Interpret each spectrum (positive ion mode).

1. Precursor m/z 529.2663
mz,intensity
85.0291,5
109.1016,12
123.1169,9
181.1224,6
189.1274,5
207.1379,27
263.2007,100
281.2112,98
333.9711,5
Ion formula probably C26H41O11+. This scan alone may not settle the call. RT = 6.4 min.
Peak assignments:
  281.2112: C17H29O3+
  263.2007: C17H27O2+
  207.1379: C13H19O2+
  189.1274: C13H17O+
  181.1224: C11H17O2+
  123.1169: C9H15+
  109.1016: C8H13+
  85.0291: C4H5O2+

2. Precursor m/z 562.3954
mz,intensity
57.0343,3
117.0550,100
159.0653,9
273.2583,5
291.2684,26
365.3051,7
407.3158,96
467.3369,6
[M+NH4]+ of C29H52O9; a weak lead is CCCCCCCCCCCCCC(CCCC(CC(=O)OC(CO)COC(C)=O)OC(C)=O)OC(C)=O or something close to it. Class: Carboxylic acids and derivatives. RT = 8.4 min.
Peak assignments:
  467.3369: C27H47O6+ (C2H9NO3 lost)
  365.3051: C23H41O3+
  291.2684: C20H35O+
  273.2583: C20H33+
  159.0653: C7H11O4+
  117.0550: C5H9O3+
Chance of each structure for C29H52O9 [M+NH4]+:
  CCCCCCCCCCCCCCC(CCC(CC(=O)OC(CO)COC(C)=O)OC(C)=O)OC(C)=O, p=0.08
  CCCCCCCCCCCCCC(CCCC(CC(=O)OC(CO)COC(C)=O)OC(C)=O)OC(C)=O, p=0.07
  CCCCCCCCCCCC(CCCCCC(CC(=O)OC(CO)COC(C)=O)OC(C)=O)OC(C)=O, p=0.05
  CCCCCCCCCCCCC(CCCCC(CC(=O)OC(CO)COC(C)=O)OC(C)=O)OC(C)=O, p=0.04
  none of these, p=0.76

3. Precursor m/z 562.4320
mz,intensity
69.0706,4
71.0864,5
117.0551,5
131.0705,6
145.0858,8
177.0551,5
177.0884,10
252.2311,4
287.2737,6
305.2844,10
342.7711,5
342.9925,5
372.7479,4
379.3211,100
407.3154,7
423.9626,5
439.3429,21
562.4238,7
Fragments with one fitting formula: 131.0705 C6H11O3+, 117.0551 C5H9O3+. Formula: undetermined. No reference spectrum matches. RT = 8.0 min

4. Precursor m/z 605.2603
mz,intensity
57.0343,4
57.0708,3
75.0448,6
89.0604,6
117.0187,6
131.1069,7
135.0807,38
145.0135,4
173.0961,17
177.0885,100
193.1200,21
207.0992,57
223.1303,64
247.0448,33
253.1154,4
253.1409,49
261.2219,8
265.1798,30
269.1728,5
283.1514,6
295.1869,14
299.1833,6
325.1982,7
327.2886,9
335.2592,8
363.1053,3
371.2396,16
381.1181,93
Ion formula C31H41O12+; adduct and structure open. Another ion of the same compound would help confirm this. Some main peaks are unassigned, so the spectrum may be mixed. RT = 7.7 min

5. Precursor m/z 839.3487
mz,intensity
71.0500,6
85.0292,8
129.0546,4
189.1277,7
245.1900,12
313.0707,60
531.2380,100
Fragments with one fitting formula: 85.0292 C4H5O2+, 71.0500 C4H7O+. Formula: undetermined. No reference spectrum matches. RT = 7.6 min

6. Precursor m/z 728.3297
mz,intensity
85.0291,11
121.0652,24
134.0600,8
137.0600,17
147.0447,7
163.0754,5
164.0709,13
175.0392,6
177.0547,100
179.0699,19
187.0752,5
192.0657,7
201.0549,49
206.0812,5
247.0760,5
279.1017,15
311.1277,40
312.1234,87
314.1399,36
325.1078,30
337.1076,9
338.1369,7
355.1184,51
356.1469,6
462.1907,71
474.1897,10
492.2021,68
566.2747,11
Fragments with one fitting formula: 121.0652 C8H9O+, 85.0291 C4H5O2+. Tentative formulas, best first: C38H50NO13+, score 0.17. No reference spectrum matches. RT = 6.0 min

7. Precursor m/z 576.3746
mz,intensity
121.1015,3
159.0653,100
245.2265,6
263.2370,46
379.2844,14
[M+NH4]+ of C29H50O10; a weak lead is 2,3-diacetyloxypropyl 9,10-diacetyloxyoctadecanoate, CCCCCCCCC(OC(C)=O)C(CCCCCCCC(=O)OCC(COC(C)=O)OC(C)=O)OC(C)=O or something close to it. RT = 7.8 min.
Peak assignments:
  379.2844: C23H39O4+
  263.2370: C18H31O+
  245.2265: C18H29+
  159.0653: C7H11O4+
Chance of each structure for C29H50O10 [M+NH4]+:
  2,3-diacetyloxypropyl 9,10-diacetyloxyoctadecanoate, CCCCCCCCC(OC(C)=O)C(CCCCCCCC(=O)OCC(COC(C)=O)OC(C)=O)OC(C)=O, p=0.11
  1,3-diacetyloxypropan-2-yl 9,10-diacetyloxyoctadecanoate, CCCCCCCCC(OC(C)=O)C(CCCCCCCC(=O)OC(COC(C)=O)COC(C)=O)OC(C)=O, p=0.03
  none of these, p=0.86

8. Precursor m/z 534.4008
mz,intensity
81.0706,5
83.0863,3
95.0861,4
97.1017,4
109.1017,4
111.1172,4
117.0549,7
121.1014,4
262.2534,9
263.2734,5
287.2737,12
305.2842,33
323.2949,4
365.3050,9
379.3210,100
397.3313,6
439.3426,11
C28H56NO8+; most likely C28H52O8 as [M+NH4]+. No structure assigned. Some main peaks are unassigned, so the spectrum may be mixed. RT = 8.1 min

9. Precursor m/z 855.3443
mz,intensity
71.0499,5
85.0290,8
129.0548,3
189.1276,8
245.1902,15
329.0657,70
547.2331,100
Fragments with one fitting formula: 85.0290 C4H5O2+, 71.0499 C4H7O+. Formula: undetermined. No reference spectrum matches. RT = 7.4 min

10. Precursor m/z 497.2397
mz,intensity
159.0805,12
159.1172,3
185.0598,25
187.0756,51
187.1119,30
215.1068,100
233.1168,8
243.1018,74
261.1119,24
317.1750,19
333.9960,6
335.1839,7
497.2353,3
Ion formula probably C25H37O10+. RT = 6.5 min.
Peak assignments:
  497.2353: precursor
  335.1839: C19H27O5+
  317.1750: C19H25O4+
  261.1119: C15H17O4+
  243.1018: C15H15O3+
  233.1168: C14H17O3+
  215.1068: C14H15O2+
  187.1119: C13H15O+
  187.0756: C12H11O2+
  185.0598: C12H9O2+
  159.0805: C11H11O+

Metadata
Organism: Hibiscus sabdariffa
Acquired on: Orbitrap Fusion
Setting: botanical garden, adult live plants
Material: leaf
Data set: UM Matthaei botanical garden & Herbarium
Tags: Plant peptides
Repository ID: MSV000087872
